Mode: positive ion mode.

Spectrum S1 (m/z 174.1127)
over 60%: 132.0810; 76.0400 [C2H6NO2+ (loss of C6H10O)]; 86.0970 [C5H12N+ (loss of C3H4O3)]; 81.0705 [C6H9+ (loss of C2H7NO3)]. 25 to 60%: 118.0656; 71.0862 [C5H11+ (loss of C3H5NO3)]; 159.1044; 99.0808 [C6H11O+ (loss of C2H5NO2)]. 5 to 25%: 146.0601; 144.0807.
Best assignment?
C8H16NO3+; most likely C8H15NO3 as [M+H]+. No structure assigned. Confidence 0.97. RT 5.3 min.

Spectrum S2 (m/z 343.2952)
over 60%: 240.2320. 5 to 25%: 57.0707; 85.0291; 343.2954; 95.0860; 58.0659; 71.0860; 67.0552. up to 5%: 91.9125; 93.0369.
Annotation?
The ion is C19H39N2O3+. RT 7.3 min.

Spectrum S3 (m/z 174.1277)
over 60%: 174.1275 [C12H16N+ precursor]. 5 to 25%: 132.0805 [C9H10N+ (loss of C3H6)]; 118.0652 [C8H8N+ (loss of C4H8)]; 133.0076; 151.9382; 145.0879. up to 5%: 159.1040 [C11H13N+•]; 146.0595; 131.0730 [C9H9N+•]; 155.1423.
What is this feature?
Likely 2,2,4-Trimethyl-1,2-dihydroquinoline, CC1=CC(C)(C)Nc2ccccc21 (C12H15N, [M+H]+). This scan alone may not settle the call. Confidence 0.82. RT 2.9 min.
Structure candidates for C12H15N [M+H]+, most likely first: 0.82 2,2,4-Trimethyl-1,2-dihydroquinoline, CC1=CC(C)(C)Nc2ccccc21; 0.18 other

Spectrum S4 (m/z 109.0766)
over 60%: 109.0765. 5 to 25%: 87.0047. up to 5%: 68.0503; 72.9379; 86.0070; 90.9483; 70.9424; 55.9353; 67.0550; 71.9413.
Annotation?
Tentative composition C6H9N2+. The call may need more than this one scan. RT 13.8 min.

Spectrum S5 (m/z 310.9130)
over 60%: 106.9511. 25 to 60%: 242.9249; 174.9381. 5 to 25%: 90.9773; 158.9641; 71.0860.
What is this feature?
Likely inorganic or metal-containing ion. Confidence 0.80. RT 15.5 min.

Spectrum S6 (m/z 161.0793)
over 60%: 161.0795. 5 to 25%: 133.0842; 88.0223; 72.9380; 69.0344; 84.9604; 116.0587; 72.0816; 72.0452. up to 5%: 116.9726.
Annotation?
Tentative composition C10H10NO+. The selected precursor is its M+1 isotope peak. RT 2.6 min.

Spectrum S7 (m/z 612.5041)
over 60%: 612.5043 [C32H70NO9+ precursor]; 89.0603; 57.0708 [C4H9+]. 25 to 60%: 71.0864 [C5H11+]. 5 to 25%: 85.1017 [C6H13+]; 55.0550 [C4H7+]; 73.0656 [C4H9O+]; 133.0858; 73.0294 [C3H5O2+]; 83.0861 [C6H11+].
What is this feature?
[M+NH4]+ of C32H66O9; a weak lead is CCCCCCCCCCCCOCCOCCOCCOCCOCCOCCOCCOCCOCCCC or something close to it. Likely class: Organooxygen compounds. Confidence 0.64. RT 14.9 min.
Structure candidates for C32H66O9 [M+NH4]+, most likely first: 0.64 CCCCCCCCCCCCOCCOCCOCCOCCOCCOCCOCCOCCOCCCC; 0.04 CCCCCCCCCCCCCCCCOCCOCCOCCOCCOCCOCCOCCOCCO; 0.32 other

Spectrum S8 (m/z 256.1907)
over 60%: 256.1906 [C14H26NO3+ precursor]. 25 to 60%: 84.0814 [C5H10N+ (loss of C9H16O3)]; 196.1698 [C12H22NO+ (loss of C2H4O2)]. up to 5%: 177.8870; 112.9671; 95.0859 [C7H11+ (loss of C7H15NO3)]; 159.0832; 67.0549 [C5H7+ (loss of C9H19NO3)]; 56.0502 [C3H6N+]; 134.0123.
Annotation?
C14H26NO3+; most likely C14H25NO3 as [M+H]+. No structure assigned. Confidence 0.89. RT 5.4 min.
Structure candidates for C14H25NO3 [M+H]+, most likely first: 0.24 2-[1-(2-hydroxycycloheptyl)piperidin-2-yl]acetic acid, O=C(O)CC1CCCCN1C1CCCCCC1O; 0.76 other

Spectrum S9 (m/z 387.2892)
over 60%: 369.2790 [C25H37O2+ (loss of H2O)]; 387.2896 [C25H39O3+ precursor]. 5 to 25%: 81.0707 [C6H9+]; 55.0551 [C4H7+]; 145.1014 [C11H13+]; 107.0861 [C8H11+]; 95.0862 [C7H11+]; 119.0861 [C9H11+]; 105.0701 [C8H9+]; 199.1475.
What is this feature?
Likely Cholic Acid, Methyl Ester, COC(=O)CCC(C)C1CCC2C3C(O)CC4CC(O)CCC4(C)C3CC(O)C12C or a close isomer (C25H42O5, [M+H-2H2O]+). Likely class: Steroids and steroid derivatives. Confidence 0.77. RT 9.1 min.
Structure candidates for C25H42O5 [M+H-2H2O]+, most likely first: 0.30 Cholic Acid, Methyl Ester, COC(=O)CCC(C)C1CCC2C3C(O)CC4CC(O)CCC4(C)C3CC(O)C12C; 0.70 other

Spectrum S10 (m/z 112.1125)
over 60%: 83.0863 [C6H11+ (loss of CH3N)]; 55.0551 [C4H7+ (loss of C3H7N)]. 25 to 60%: 112.1124 [C7H14N+ precursor]. 5 to 25%: 70.0660 [C4H8N+ (loss of C3H6)]; 95.0606.
What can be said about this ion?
Tentative composition C7H14N+. Confidence 0.88. RT 15.2 min.

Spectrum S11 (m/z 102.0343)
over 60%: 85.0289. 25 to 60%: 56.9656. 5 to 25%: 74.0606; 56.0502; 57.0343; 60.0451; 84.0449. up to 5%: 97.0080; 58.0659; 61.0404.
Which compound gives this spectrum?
No confident formula. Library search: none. RT 2.9 min.

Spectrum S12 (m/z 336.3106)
over 60%: 57.0708 [C4H9+]; 89.0603; 319.2841. 25 to 60%: 151.0965 [C6H15O4+ (loss of C12H27N)]; 71.0862 [C5H11+]. 5 to 25%: 85.1017 [C6H13+]; 133.0860; 184.0734; 86.0969; 124.9997.
Annotation?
Likely Triethylene Glycol Monododecyl Ether, CCCCCCCCCCCCOCCOCCOCCO or a close isomer (C18H38O4, [M+NH4]+). Likely class: Organooxygen compounds. Confidence 0.76. RT 13.4 min.
Structure candidates for C18H38O4 [M+NH4]+, most likely first: 0.76 Triethylene Glycol Monododecyl Ether, CCCCCCCCCCCCOCCOCCOCCO; 0.03 2-[2-[2-(10-methylundecoxy)ethoxy]ethoxy]ethanol, CC(C)CCCCCCCCCOCCOCCOCCO; 0.21 other

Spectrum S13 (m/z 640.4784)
over 60%: 507.3689 [C30H51O6+ (loss of C6H15NO2)]; 343.2117 [C18H31O6+]; 67.0550 [C5H7+]; 81.0706 [C6H9+]; 93.0705 [C7H9+]. 25 to 60%: 79.0550 [C6H7+]; 121.1017 [C9H13+]; 95.0861 [C7H11+]; 489.3583; 135.1174 [C10H15+].
What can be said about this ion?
Tentative composition C36H66NO8+. RT 14.8 min.

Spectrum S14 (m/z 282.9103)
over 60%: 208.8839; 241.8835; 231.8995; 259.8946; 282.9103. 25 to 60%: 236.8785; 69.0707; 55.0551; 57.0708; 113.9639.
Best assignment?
Likely inorganic or metal-containing ion. Confidence 0.80. RT 13.5 min.

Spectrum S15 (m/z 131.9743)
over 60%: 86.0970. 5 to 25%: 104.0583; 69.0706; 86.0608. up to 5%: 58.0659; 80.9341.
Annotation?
No confident formula. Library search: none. RT 3.6 min.

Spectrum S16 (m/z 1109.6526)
over 60%: 146.9817 [C2H5NaO4P+]; 86.0970 [C5H12N+]. 25 to 60%: 67.0551 [C5H7+]. 5 to 25%: 104.1074 [C5H14NO+]; 71.0737; 81.0706 [C6H9+]; 91.0546 [C7H7+]; 95.0862 [C7H11+]; 184.0735; 93.0704 [C7H9+].
Best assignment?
Tentatively the lipid LPC 20:4 (C28H50NO7P, [2M+Na]+). This ion alone may not settle the call. Confidence 0.58. RT 9.9 min.

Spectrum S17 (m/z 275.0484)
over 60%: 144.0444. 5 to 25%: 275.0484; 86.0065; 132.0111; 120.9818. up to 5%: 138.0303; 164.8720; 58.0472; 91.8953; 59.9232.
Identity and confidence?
Candidate ion formulas, none certain: C13H11N2O3S+ (score 0.28, explains 46%). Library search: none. RT 6.3 min.

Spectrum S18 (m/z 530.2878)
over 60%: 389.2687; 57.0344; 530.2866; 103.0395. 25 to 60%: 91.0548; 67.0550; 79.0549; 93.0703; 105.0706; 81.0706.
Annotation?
Losses from the precursor: C2H8NO4P to 389.2687. Candidate ion formulas, none certain: C26H45NO8P+ (score 0.66, explains 88%). Top candidate: [M+H]+ of C26H44NO8P. Under C26H45NO8P+: assigned ions: 389.2687 C24H37O4+, 105.0706 C8H9+, 103.0395 C4H7O3+, 93.0703 C7H9+, 91.0548 C7H7+, 81.0706 C6H9+, 79.0549 C6H7+, 67.0550 C5H7+, 57.0344 C3H5O+. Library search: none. RT 10.5 min.

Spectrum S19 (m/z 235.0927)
over 60%: 102.0555 [C4H8NO2+ from *CCNCC(=O)O]; 56.0504 [C3H6N+ (loss of C5H9NO6)]. 25 to 60%: 235.0926 [C8H15N2O6+ precursor]. 5 to 25%: 160.0605 [C6H10NO4+ from *CCN(CC(=O)O)CC(=O)O]; 132.0657 [C5H10NO3+ (loss of C3H5NO3)]; 189.0870 [C7H13N2O4+ (loss of CH2O2)]; 217.0822 [C8H13N2O5+ (loss of H2O)]; 57.0707 [C4H9+ (loss of C4H6N2O6)]; 86.0607 [C4H8NO+ (loss of C4H7NO5)]; 74.0608 [C3H8NO+ (loss of C5H7NO5)].
What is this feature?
Likely Ethylenediaminetriacetic acid, O=C(O)CNCCN(CC(=O)O)CC(=O)O (C8H14N2O6, [M+H]+). Likely class: Carboxylic acids and derivatives. Confidence 0.70. RT 5.4 min.
Structure candidates for C8H14N2O6 [M+H]+, most likely first: 0.70 Ethylenediaminetriacetic acid, O=C(O)CNCCN(CC(=O)O)CC(=O)O; 0.30 other

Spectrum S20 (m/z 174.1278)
over 60%: 174.1278 [C12H16N+ precursor]. 5 to 25%: 132.0809 [C9H10N+ (loss of C3H6)]; 118.0656 [C8H8N+ (loss of C4H8)]; 159.1042 [C11H13N+•]. up to 5%: 145.0885 [C10H11N+•]; 144.0806 [C10H10N+ (loss of C2H6)]; 57.0706 [C4H9+ (loss of C8H7N)]; 158.0969 [C11H12N+ (loss of CH4)]; 131.0729; 91.0547 [C7H7+ (loss of C5H9N)].
What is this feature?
Likely 2,2,4-Trimethyl-1,2-dihydroquinoline, CC1=CC(C)(C)Nc2ccccc21 (C12H15N, [M+H]+). Likely class: Quinolines and derivatives. Confidence 0.87. RT 13.6 min.
Structure candidates for C12H15N [M+H]+, most likely first: 0.87 2,2,4-Trimethyl-1,2-dihydroquinoline, CC1=CC(C)(C)Nc2ccccc21; 0.13 other

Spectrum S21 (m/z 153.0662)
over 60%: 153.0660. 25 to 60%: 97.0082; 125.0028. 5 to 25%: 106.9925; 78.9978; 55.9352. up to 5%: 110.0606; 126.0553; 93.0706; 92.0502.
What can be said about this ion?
The ion is C7H9N2O2+. This scan alone may not settle the call. RT 2.5 min.

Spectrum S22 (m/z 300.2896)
over 60%: 282.2790. 25 to 60%: 69.0707 [C5H9+]; 57.0708 [C4H9+]; 83.0862 [C6H11+]; 55.0551 [C4H7+]. 5 to 25%: 97.1016 [C7H13+]; 81.0706 [C6H9+]; 95.0861 [C7H11+]; 71.0863 [C5H11+]; 265.2532 [C18H33O+ (loss of H2O + NH3)].
Annotation?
The ion is C18H38NO2+. Confidence 1.00. RT 11.1 min.

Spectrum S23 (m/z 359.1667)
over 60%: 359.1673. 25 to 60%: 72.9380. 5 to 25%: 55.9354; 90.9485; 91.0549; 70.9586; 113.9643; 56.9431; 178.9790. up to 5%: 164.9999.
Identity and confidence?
No confident formula. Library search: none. RT 14.0 min.

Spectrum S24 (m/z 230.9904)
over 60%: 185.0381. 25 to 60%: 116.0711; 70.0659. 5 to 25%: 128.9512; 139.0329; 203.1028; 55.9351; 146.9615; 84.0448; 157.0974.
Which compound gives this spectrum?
No confident formula. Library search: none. RT 1.4 min.

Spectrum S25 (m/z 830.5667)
over 60%: 86.0971 [C5H12N+]; 146.9819 [C2H5NaO4P+]. 25 to 60%: 830.5653 [C46H82NNaO8P+ precursor]; 67.0551 [C5H7+]; 71.0737. 5 to 25%: 55.0551 [C4H7+]; 91.0550 [C7H7+]; 95.0862 [C7H11+]; 81.0707 [C6H9+]; 69.0707 [C5H9+].
Annotation?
Probably PC 38:5, C46H82NO8P, as [M+Na]+. Confidence 0.82. RT 14.5 min.

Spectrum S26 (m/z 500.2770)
over 60%: 500.2770 [C25H43NO7P+ precursor]. 25 to 60%: 62.0608 [C2H8NO+]. 5 to 25%: 482.2664 [C25H41NO6P+ (loss of H2O)]; 79.0550 [C6H7+]; 91.0547 [C7H7+]; 67.0551 [C5H7+]; 359.2566; 81.0707 [C6H9+]; 93.0705 [C7H9+]; 98.9853 [H4O4P+].
What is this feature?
Probably LPE 20:5, C25H42NO7P, as [M+H]+. Confidence 0.71. RT 9.1 min.

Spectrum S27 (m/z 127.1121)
over 60%: 57.0344 [C3H5O+ (loss of C5H10)]. 5 to 25%: 127.1123 [C8H15O+ precursor]. up to 5%: 81.2234; 111.4851; 69.6232; 66.2210; 79.1587.
Best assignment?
Tentative composition C8H15O+. This scan alone may not settle the call. Confidence 0.76. RT 14.2 min.

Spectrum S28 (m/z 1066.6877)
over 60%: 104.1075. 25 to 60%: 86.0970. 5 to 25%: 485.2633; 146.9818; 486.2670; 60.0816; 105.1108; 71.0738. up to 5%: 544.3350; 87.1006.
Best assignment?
The ion is C52H104N2NaO14P2+. The selected precursor is its M+1 isotope peak. Confidence 0.97. RT 11.3 min.

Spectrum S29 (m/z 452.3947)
over 60%: 435.3688 [C24H51O6+ (loss of NH3)]; 89.0604; 57.0708 [C4H9+]. 25 to 60%: 71.0862 [C5H11+]; 452.3986 [C24H54NO6+ precursor]. 5 to 25%: 133.0863; 85.1019 [C6H13+]; 69.0712; 86.0973; 359.1676.
Best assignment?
[M+NH4]+ of C24H50O6; a weak lead is CCCCCCCCCCCCCCOCCOCCOCCOCCOCCO or something close to it. Likely class: Organooxygen compounds. Confidence 0.51. RT 14.2 min.
Structure candidates for C24H50O6 [M+NH4]+, most likely first: 0.51 CCCCCCCCCCCCCCOCCOCCOCCOCCOCCO; 0.49 other

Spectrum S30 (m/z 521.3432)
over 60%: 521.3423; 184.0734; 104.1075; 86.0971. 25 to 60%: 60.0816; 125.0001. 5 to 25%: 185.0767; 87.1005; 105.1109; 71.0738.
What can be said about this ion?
Tentative composition C26H51NO7P+. The selected precursor is its M+1 isotope peak. Confidence 0.64. RT 10.5 min.

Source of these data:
Instrument: Q Exactive
Study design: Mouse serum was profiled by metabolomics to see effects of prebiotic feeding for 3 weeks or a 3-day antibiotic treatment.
Run type: pooled QC
Data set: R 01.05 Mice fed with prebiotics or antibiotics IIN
Tags: Mice serum, antibiotics, prebiotics
Repository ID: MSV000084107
